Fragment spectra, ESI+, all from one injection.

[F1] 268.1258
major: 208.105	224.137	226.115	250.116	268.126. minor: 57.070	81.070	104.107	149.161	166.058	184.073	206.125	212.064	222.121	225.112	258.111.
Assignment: Tentative composition C14H19O5+. The selected precursor is its M+1 isotope peak. tR 13.1 min.

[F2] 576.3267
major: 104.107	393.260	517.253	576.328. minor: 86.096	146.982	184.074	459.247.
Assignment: Ion C26H52NNaO9P+, likely [M+Na]+ of C26H52NO9P; structure open. Likely class: Glycerophospholipids. tR 13.1 min.
Peaks: 576.328 = C26H52NNaO9P+ (precursor); 517.253 = C23H43NaO9P+ loss of C3H9N; 393.260 = C21H38NaO5+; 104.107 = C5H14NO+; 86.096 = C5H12N+
Structure candidates for C26H52NO9P [M+Na]+, most likely first: CC(=O)OC(COCCCCCCCCCCCCCCCC(=O)O)COP(=O)([O-])OCC[N+](C)(C)C (0.06); something else (0.94)

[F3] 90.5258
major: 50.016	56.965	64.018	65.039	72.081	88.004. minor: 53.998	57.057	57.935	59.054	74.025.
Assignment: No annotation. tR 13.1 min.

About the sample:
Sample origin: Homo sapiens
Material: serum (reference material SRM 971)
Method: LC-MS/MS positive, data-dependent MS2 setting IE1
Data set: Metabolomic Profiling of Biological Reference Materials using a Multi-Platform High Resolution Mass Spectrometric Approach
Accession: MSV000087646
